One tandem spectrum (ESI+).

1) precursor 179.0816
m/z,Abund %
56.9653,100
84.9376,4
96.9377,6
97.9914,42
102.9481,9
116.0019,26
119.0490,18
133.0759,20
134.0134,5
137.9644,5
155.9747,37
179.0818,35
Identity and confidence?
Tentative composition C9H11N2O2+. Another ion of the same compound would help confirm this. tR 1.5 min.

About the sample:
Acquired on: Q Exactive
Run type: standard
Material: Sigma chemical standard mixture
Method: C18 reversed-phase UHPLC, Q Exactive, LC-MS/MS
Title: ONR - Primary - Standards
